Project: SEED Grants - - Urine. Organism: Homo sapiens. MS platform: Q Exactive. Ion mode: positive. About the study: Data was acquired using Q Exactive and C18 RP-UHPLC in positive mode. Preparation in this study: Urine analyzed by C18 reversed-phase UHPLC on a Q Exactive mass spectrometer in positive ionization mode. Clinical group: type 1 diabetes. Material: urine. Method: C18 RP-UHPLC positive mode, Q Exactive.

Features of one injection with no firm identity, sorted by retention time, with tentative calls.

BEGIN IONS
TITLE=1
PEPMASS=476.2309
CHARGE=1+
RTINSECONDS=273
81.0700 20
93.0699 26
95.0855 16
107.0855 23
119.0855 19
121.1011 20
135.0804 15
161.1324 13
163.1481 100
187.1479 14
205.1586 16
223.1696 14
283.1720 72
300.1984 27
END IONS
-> Formula candidates: C22H38NO8S+ (100% of fragment height). Assuming C22H38NO8S+: fragments: 300.1984 C16H30NO2S+, 283.1720 C16H27O2S+, 223.1696 C14H23O2+, 205.1586 C14H21O+, 187.1479 C14H19+, 163.1481 C12H19+, 161.1324 C12H17+, 135.0804 C9H11O+, 121.1011 C9H13+, 119.0855 C9H11+, 107.0855 C8H11+, 95.0855 C7H11+, 93.0699 C7H9+, 81.0700 C6H9+. Neutral losses: C6H8O6 to 300.1984.

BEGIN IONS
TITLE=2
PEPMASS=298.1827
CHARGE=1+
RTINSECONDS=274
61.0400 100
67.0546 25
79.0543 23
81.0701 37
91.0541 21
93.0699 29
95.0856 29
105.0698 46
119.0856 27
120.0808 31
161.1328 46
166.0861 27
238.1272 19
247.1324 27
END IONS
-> Low-mass fragments fit 161.1328 C12H17+, 120.0808 C8H10N+, 119.0856 C9H11+, 105.0698 C8H9+, 95.0856 C7H11+, 93.0699 C7H9+, 91.0541 C7H7+, 81.0701 C6H9+, 79.0543 C6H7+, 67.0546 C5H7+. Often a marker: 120.0808 (phenylalanine immonium), 91.0541 (benzyl or tropylium); isomers are possible.

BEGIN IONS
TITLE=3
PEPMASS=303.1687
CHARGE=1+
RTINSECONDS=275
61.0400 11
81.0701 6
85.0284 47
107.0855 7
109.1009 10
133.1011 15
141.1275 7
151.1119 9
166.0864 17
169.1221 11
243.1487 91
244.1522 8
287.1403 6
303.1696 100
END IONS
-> Best ion formula, uncertain: C17H23N2O3+. This scan alone may not settle the call.
Chance of each structure for C17H22N2O3 [M+H]+: CCC1=C(C)C(=O)NC1=Cc1[nH]c(C)c(CCC(=O)O)c1C: 0.16; CCC1=C(CC)C(=Cc2[nH]cc(CCC(=O)O)c2C)NC1=O: 0.03; other: 0.81
Fragment ions: 81.0701: C6H9+; 85.0284: C4H5O2+; 107.0855: C8H11+; 109.1009: C8H13+; 133.1011: C10H13+; 141.1275: C9H17O+; 151.1119: C10H15O+; 166.0864: C9H12NO2+; 169.1221: C10H17O2+; 243.1487: C15H19N2O+ loss of C2H4O2; 303.1696: C17H23N2O3+ (precursor)

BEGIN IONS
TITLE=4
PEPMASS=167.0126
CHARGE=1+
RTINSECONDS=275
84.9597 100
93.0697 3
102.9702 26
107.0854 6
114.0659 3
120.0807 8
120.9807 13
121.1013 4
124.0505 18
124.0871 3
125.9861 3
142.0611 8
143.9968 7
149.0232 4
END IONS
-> Reads as inorganic or metal-containing ion. This scan alone may not settle the call.

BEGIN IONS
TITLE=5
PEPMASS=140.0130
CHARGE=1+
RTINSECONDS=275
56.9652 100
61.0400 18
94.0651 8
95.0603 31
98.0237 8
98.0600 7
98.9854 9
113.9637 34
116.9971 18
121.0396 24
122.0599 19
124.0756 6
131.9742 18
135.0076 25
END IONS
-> Not annotated.

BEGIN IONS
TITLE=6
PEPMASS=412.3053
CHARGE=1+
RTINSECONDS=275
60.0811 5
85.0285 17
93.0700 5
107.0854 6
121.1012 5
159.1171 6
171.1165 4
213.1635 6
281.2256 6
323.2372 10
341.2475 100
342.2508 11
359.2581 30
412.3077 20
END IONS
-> [M+NH4]+ of C23H38O5; best candidate, uncertain: Norcholic acid, CC(CC(=O)O)C1CCC2C3C(O)CC4CC(O)CCC4(C)C3CC(O)C12C. Likely class: Steroids and steroid derivatives.
Chance of each structure for C23H38O5 [M+NH4]+: Norcholic acid, CC(CC(=O)O)C1CCC2C3C(O)CC4CC(O)CCC4(C)C3CC(O)C12C: 0.53; CC(CCC(=O)O)C1CCC2C1C(O)CC1C2C(O)CC2CC(O)CCC21C: 0.08; CC(CCC(=O)O)C1CCC2C3C(O)CC4CC(O)CCC4C3CC(O)C12C: 0.05; Noravicholic acid, CC(CC(=O)O)C1C(O)CC2C3C(O)CC4CC(O)CCC4(C)C3CCC21C: 0.04; CC(CCC(=O)O)C1C(O)CC2C1CCC1C2C(O)CC2CC(O)CCC21C: 0.04; other: 0.26
Fragment ions: 85.0285: C4H5O2+; 93.0700: C7H9+; 107.0854: C8H11+; 121.1012: C9H13+; 159.1171: C12H15+; 171.1165: C13H15+; 213.1635: C16H21+; 281.2256: C21H29+; 323.2372: C23H31O+ loss of H11NO4; 341.2475: C23H33O2+ loss of H9NO3; 359.2581: C23H35O3+ loss of 2 H2O + NH3; 412.3077: C23H42NO5+ (precursor)

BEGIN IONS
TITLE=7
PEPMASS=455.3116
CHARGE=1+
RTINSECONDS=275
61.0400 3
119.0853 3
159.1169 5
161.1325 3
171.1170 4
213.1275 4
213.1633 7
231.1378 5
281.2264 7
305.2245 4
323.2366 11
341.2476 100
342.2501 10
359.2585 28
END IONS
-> Formula candidates: C24H43N2O6+ (94% of fragment height). Assuming C24H43N2O6+: assigned ions: 359.2585 C23H35O3+, 341.2476 C23H33O2+, 323.2366 C23H31O+, 281.2264 C21H29+, 231.1378 C15H19O2+, 213.1633 C16H21+, 159.1169 C12H15+.

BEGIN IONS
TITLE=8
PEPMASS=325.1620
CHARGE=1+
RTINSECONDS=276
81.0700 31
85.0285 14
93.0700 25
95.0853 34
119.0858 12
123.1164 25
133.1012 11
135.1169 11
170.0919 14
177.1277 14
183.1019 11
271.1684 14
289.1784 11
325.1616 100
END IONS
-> C15H26NaO6+; most likely C15H26O6 as [M+Na]+. No structure assigned.
Fragment ions: 81.0700: C6H9+; 85.0285: C4H5O2+; 93.0700: C7H9+; 95.0853: C7H11+; 119.0858: C9H11+; 123.1164: C9H15+; 133.1012: C10H13+; 135.1169: C10H15+; 177.1277: C12H17O+; 183.1019: C10H15O3+; 325.1616: C15H26NaO6+ (precursor)

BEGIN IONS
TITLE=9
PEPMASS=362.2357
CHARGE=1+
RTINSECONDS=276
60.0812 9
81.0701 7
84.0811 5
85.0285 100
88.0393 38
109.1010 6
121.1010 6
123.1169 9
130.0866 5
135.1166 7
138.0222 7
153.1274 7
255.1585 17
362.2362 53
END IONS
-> Best ion formula, uncertain: C18H36NO4S+.
Chance of each structure for C18H36NO4S [M]+: C[N+](C)(C)CC(CC(=O)O)OC(=O)CCCCCCCCCCS (in silico): 0.08; CSCCCCCCCCCC(=O)OC(CC(=O)O)C[N+](C)(C)C (in silico): 0.08; other: 0.84
Fragment ions: 60.0812: C3H10N+; 81.0701: C6H9+; 84.0811: C5H10N+; 85.0285: C4H5O2+; 88.0393: C3H6NO2+; 109.1010: C8H13+; 121.1010: C9H13+; 123.1169: C9H15+; 130.0866: C6H12NO2+; 135.1166: C10H15+; 138.0222: C3H8NO3S+; 153.1274: C10H17O+; 255.1585: C14H23O4+; 362.2362: C18H36NO4S+ (precursor)

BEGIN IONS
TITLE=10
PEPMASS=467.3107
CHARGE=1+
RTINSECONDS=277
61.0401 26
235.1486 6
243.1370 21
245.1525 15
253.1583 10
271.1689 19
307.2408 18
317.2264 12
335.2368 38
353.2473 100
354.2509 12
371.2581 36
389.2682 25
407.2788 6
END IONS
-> Formula candidates: C25H43N2O6+ (89% of fragment height). Assuming C25H43N2O6+: assigned ions: 407.2788 C24H39O5+, 389.2682 C24H37O4+, 371.2581 C24H35O3+, 353.2473 C24H33O2+, 335.2368 C24H31O+, 317.2264 C24H29+, 307.2408 C23H31+, 253.1583 C18H21O+, 243.1370 C16H19O2+, 235.1486 C18H19+.

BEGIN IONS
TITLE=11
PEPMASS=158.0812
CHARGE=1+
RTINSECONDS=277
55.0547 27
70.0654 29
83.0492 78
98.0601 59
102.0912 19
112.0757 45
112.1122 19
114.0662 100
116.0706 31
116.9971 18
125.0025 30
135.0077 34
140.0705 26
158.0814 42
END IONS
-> C7H12NO3+; most likely C7H11NO3 as [M+H]+. No structure assigned.
Fragment ions: 55.0547: C4H7+; 70.0654: C4H8N+ loss of C3H4O3; 83.0492: C5H7O+ loss of C2H5NO2; 98.0601: C5H8NO+ loss of C2H4O2; 102.0912: C5H12NO+ loss of C2O2; 112.0757: C6H10NO+ loss of CH2O2; 140.0705: C7H10NO2+ loss of H2O; 158.0814: C7H12NO3+ (precursor)

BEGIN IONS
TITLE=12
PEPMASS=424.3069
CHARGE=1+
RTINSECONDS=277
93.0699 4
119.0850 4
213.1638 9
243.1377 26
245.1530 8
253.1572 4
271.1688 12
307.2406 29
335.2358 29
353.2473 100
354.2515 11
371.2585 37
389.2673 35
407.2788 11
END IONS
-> Likely 3-alpha-7-beta-12-keto, CC(CCC(=O)O)C1CCC2C3C(O)CC4CC(O)CCC4(C)C3CC(=O)C12C (C24H38O5, [M+NH4]+).
Chance of each structure for C24H38O5 [M+NH4]+: 3-alpha-7-beta-12-keto, CC(CCC(=O)O)C1CCC2C3C(O)CC4CC(O)CCC4(C)C3CC(=O)C12C: 0.80; other: 0.20
Fragment ions: 93.0699: C7H9+; 213.1638: C16H21+; 335.2358: C24H31O+ loss of H11NO4; 353.2473: C24H33O2+ loss of H9NO3; 371.2585: C24H35O3+ loss of 2 H2O + NH3; 389.2673: C24H37O4+ loss of H2O + NH3; 407.2788: C24H39O5+ loss of NH3

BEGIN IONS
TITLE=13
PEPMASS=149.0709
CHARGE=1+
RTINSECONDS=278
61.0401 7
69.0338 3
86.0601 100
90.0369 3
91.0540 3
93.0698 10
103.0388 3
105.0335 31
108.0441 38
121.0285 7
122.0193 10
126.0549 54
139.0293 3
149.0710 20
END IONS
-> Best ion formula, uncertain: C8H9N2O+.

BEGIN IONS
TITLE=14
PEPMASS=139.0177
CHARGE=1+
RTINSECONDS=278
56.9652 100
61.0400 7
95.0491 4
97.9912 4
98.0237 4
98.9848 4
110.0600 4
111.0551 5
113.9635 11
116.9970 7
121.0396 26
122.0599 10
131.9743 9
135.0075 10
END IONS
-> Reads as calcium adduct ion (CaC4H7N2O+). This scan alone may not settle the call.

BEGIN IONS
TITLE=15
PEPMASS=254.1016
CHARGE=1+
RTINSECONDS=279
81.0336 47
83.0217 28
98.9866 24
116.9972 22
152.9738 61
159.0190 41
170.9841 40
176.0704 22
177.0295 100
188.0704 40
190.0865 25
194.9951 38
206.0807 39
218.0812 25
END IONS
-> Reads as calcium adduct ion (CaC6H20N3O5+).
